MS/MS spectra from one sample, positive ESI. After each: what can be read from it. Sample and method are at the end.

{"SpectrumId": 1, "PrecursorMz": 333.1894, "ChargeState": "1+", "peakList": [[201.1108,1000,"C10H17O4+ (loss of C6H12O3)"],[245.1368,358,"C12H21O5+ (loss of C4H8O2)"],[183.1004,347,"C10H15O3+ (loss of C6H14O4)"],[289.1628,119,"C14H25O6+ (loss of C2H4O)"],[333.1901,99,"precursor"],[111.0796,49,"C7H11O+"],[175.0954,48,"C8H15O4+ (loss of C8H14O3)"],[157.0849,44,"C8H13O3+ (loss of C8H16O4)"],[83.0848,43,"C6H11+"]]}
Annotation: Ion C16H29O7+, likely [M+H]+ of C16H28O7; structure open. Estimated probability 0.79. Retention time: 292 s.
Chance of each structure for C16H28O7 [M+H]+: O=C1CCCCCCC(=O)OCCOCCOCCOCCO1 (in silico) 0.19 | other 0.81

{"SpectrumId": 2, "PrecursorMz": 362.2527, "ChargeState": "1+", "peakList": [[243.1577,1000,"C13H23O4+ (loss of C5H13NO2)"],[344.1446,186],[249.1470,143,"C15H21O3+ (loss of C3H15NO3)"],[316.1525,101],[344.1817,90],[344.2160,65],[344.1099,63],[298.1426,63],[326.1358,55],[302.1417,48]]}
Annotation: Composition C18H36NO6+; not identified further. A better scan would help confirm this. Estimated probability 0.94. Retention time: 284 s.

{"SpectrumId": 3, "PrecursorMz": 395.2260, "ChargeState": "1+", "peakList": [[201.1109,1000,"C10H17O4+ (loss of C8H18O5)"],[245.1358,226,"C12H21O5+ (loss of C6H14O4)"],[215.1260,214,"C11H19O4+ (loss of C7H16O5)"],[377.1543,163],[359.1443,138],[383.9967,106],[351.1424,99],[377.2416,97],[289.1622,97,"C14H25O6+ (loss of C4H10O3)"],[331.1541,96]]}
Annotation: Best ion formula, uncertain: C18H35O9+. This ion alone may not settle the call. Estimated probability 0.89. Retention time: 302 s.

{"SpectrumId": 4, "PrecursorMz": 309.2260, "ChargeState": "1+", "peakList": [[59.0486,1000,"C3H7O+"],[117.0901,572,"C6H13O2+ (loss of C9H20O4)"],[245.1154,113],[99.0797,107,"C6H11O+"],[263.1222,102],[291.1182,98],[155.0691,97,"C8H11O3+ (loss of C7H22O3)"],[249.1084,88],[175.1321,77,"C9H19O3+ (loss of C6H14O3)"],[291.1555,73]]}
Annotation: [M+H]+ of C15H32O6; probably PPG (5), CC(O)COC(C)COC(C)COC(C)COC(C)CO or a near isomer. Class: Organooxygen compounds. Estimated probability 0.75. Retention time: 301 s.
Chance of each structure for C15H32O6 [M+H]+: PPG (5), CC(O)COC(C)COC(C)COC(C)COC(C)CO 0.43 | CC(O)COC(C)COCC(C)OCC(C)OCC(C)O 0.10 | CC(O)COCC(C)OC(C)COCC(C)OC(C)CO 0.04 | other 0.43

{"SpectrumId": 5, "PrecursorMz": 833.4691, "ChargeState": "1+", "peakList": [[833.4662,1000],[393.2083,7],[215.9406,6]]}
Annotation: [M+Na]+ of C36H74O19; best candidate, uncertain: OCCOCCOCCOCCOCCOCCOCCOCCOCCOCCOCCOCCOCCOCCOCCOCCOCCOCCO. Class: Organooxygen compounds. This ion alone may not settle the call. Estimated probability 0.64. Retention time: 285 s.

{"SpectrumId": 6, "PrecursorMz": 692.4042, "ChargeState": "1+", "peakList": [[173.0797,1000,"C8H13O4+"],[89.0589,422,"C4H9O2+"],[133.0850,385,"C6H13O3+"],[155.0693,303,"C8H11O3+"],[261.1315,276,"C12H21O6+"],[217.1056,238,"C10H17O5+"],[201.1109,98,"C10H17O4+"],[305.1571,97,"C14H25O7+"],[177.1111,86,"C8H17O4+"],[87.0432,53,"C4H7O2+"]]}
Annotation: Tentatively O=C(O)CCCCC(=O)OCCOCCOCCOCCOCCOCCOCCOCCOCCOCCOCCOCCO or a related isomer (C30H58O16, [M+NH4]+). Estimated probability 0.51. Retention time: 304 s.
Chance of each structure for C30H58O16 [M+NH4]+: O=C(O)CCCCC(=O)OCCOCCOCCOCCOCCOCCOCCOCCOCCOCCOCCOCCO 0.37 | other 0.63

{"SpectrumId": 7, "PrecursorMz": 440.2836, "ChargeState": "1+", "peakList": [[201.1109,1000,"C10H17O4+"],[202.1143,232],[245.1367,230],[289.1626,181],[377.2144,155,"C18H33O8+ (loss of C2H9NO)"],[440.2830,81,"precursor"],[378.2190,80],[246.1403,68],[333.1889,65],[290.1660,62]]}
Annotation: Ion C20H42NO9+, likely [M+NH4]+ of C20H38O9; structure open. Estimated probability 0.70. Retention time: 302 s.
Chance of each structure for C20H38O9 [M+NH4]+: CCOCCOCCOCCOCCOCCOC(=O)CCCCCCC(=O)O (in silico) 0.12 | CCOCCOCCOC(=O)CCCCCCC(=O)OCCOCCOCCO (in silico) 0.05 | other 0.83

{"SpectrumId": 8, "PrecursorMz": 828.5140, "ChargeState": "1+", "peakList": [[133.0850,1000,"C6H13O3+"],[89.0589,933,"C4H9O2+"],[87.0434,213,"C4H7O2+"],[177.1112,174,"C8H17O4+"],[131.0689,75,"C6H11O3+"]]}
Annotation: [M+NH4]+ of C36H74O19; best candidate, uncertain: OCCOCCOCCOCCOCCOCCOCCOCCOCCOCCOCCOCCOCCOCCOCCOCCOCCOCCO. Class: Organooxygen compounds. Estimated probability 0.69. Retention time: 286 s.
Chance of each structure for C36H74O19 [M+NH4]+: OCCOCCOCCOCCOCCOCCOCCOCCOCCOCCOCCOCCOCCOCCOCCOCCOCCOCCO 0.69 | other 0.31

{"SpectrumId": 9, "PrecursorMz": 484.3099, "ChargeState": "1+", "peakList": [[201.1109,1000,"C10H17O4+"],[289.1628,257],[245.1368,239,"C12H21O5+"],[215.1262,142,"C11H19O4+"],[333.1879,89],[421.2419,84,"C20H37O9+ (loss of C2H9NO)"],[133.0847,67,"C6H13O3+"],[89.0590,53,"C4H9O2+"]]}
Annotation: Best ion formula, uncertain: C22H46NO10+. Estimated probability 0.65. Retention time: 312 s.

{"SpectrumId": 10, "PrecursorMz": 560.3256, "ChargeState": "1+", "peakList": [[173.0798,1000,"C8H13O4+"],[261.1318,309,"C12H21O6+"],[133.0851,300,"C6H13O3+"],[155.0693,283,"C8H11O3+"],[89.0590,253,"C4H9O2+"],[217.1058,240,"C10H17O5+"],[305.1579,123,"C14H25O7+"],[177.1111,78,"C8H17O4+"]]}
Annotation: Tentatively O=C(O)CCCCC(=O)OCCOCCOCCOCCOCCOCCOCCOCCOCCO or a related isomer (C24H46O13, [M+NH4]+). Estimated probability 0.51. Retention time: 282 s.
Chance of each structure for C24H46O13 [M+NH4]+: O=C(O)CCCCC(=O)OCCOCCOCCOCCOCCOCCOCCOCCOCCO 0.41 | other 0.59

{"SpectrumId": 11, "PrecursorMz": 275.1381, "ChargeState": "1+", "peakList": [[275.1382,1000,"precursor"],[136.0749,284,"C8H10NO+ (loss of C7H9NO2)"],[152.0698,121,"C8H10NO2+ (loss of C7H9NO)"],[247.1451,71],[258.1111,56,"C15H16NO3+ (loss of NH3)"],[229.1205,48],[257.1221,34],[215.1048,34,"C14H15O2+ (loss of CH4N2O)"],[108.0801,30,"C7H10N+ (loss of C8H9NO3)"],[187.1112,24,"C13H15O+ (loss of C2H4N2O2)"]]}
Annotation: Best ion formula, uncertain: C15H19N2O3+. Estimated probability 0.63. Retention time: 284 s.

{"SpectrumId": 12, "PrecursorMz": 215.1270, "ChargeState": "1+", "peakList": [[215.1260,1000,"precursor"],[125.0953,51,"C8H13O+ (loss of C3H6O3)"],[97.1004,32,"C7H13+ (loss of C4H6O4)"],[187.1104,18],[189.1113,13,"C9H17O4+ (loss of C2H2)"],[169.1003,12],[173.0949,10],[187.0743,9],[107.0848,9,"C8H11+ (loss of C3H8O4)"],[197.0952,8]]}
Annotation: Best ion formula, uncertain: C11H19O4+. Estimated probability 0.68. Retention time: 287 s.

{"SpectrumId": 13, "PrecursorMz": 606.3309, "ChargeState": "1+", "peakList": [[117.0538,1000,"C5H9O3+ (piece *CCOCC(=O)OC)"],[103.0382,501,"C4H7O3+"],[161.0799,141,"C7H13O4+ (piece *CCOCCOCC(=O)OC)"],[133.0851,93,"C6H13O3+"],[147.0640,71,"C6H11O4+"],[59.0487,55,"C3H7O+"],[89.0588,53,"C4H9O2+"],[87.0434,49,"C4H7O2+"]]}
Annotation: [M+NH4]+ of C25H48O15, probably COC(=O)COCCOCCOCCOCCOCCOCCOCCOCCOCCOCCOCC(=O)O. Class: Carboxylic acids and derivatives. Estimated probability 0.71. Retention time: 282 s.
Chance of each structure for C25H48O15 [M+NH4]+: COC(=O)COCCOCCOCCOCCOCCOCCOCCOCCOCCOCCOCC(=O)O 0.71 | other 0.29

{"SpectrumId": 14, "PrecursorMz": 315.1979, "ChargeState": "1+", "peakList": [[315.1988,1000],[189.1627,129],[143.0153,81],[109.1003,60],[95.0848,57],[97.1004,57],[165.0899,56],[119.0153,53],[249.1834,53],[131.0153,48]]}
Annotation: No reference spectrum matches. Tentative formulas, best first: C17H31O3S+, score 0.49. By mass alone: 109.1003 C8H13+, 97.1004 C7H13+, 95.0848 C7H11+. Retention time: 308 s.

{"SpectrumId": 15, "PrecursorMz": 456.2789, "ChargeState": "1+", "peakList": [[201.1109,1000,"C10H17O4+"],[456.2745,307,"precursor"],[245.1364,203,"C12H21O5+"],[289.1628,187],[333.1875,64],[89.0590,46,"C4H9O2+"]]}
Annotation: Ion C20H42NO10+, likely [M+NH4]+ of C20H38O10; structure open. A better scan would help confirm this. Estimated probability 0.92. Retention time: 312 s.
Chance of each structure for C20H38O10 [M+NH4]+: O=C(O)CCCCCCC(=O)OCCOCCOCCOCCOCCOCCO (in silico) 0.16 | other 0.84

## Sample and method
Source given for the study: environmental samples
MS platform: LTQ Orbitrap Elite
Sample: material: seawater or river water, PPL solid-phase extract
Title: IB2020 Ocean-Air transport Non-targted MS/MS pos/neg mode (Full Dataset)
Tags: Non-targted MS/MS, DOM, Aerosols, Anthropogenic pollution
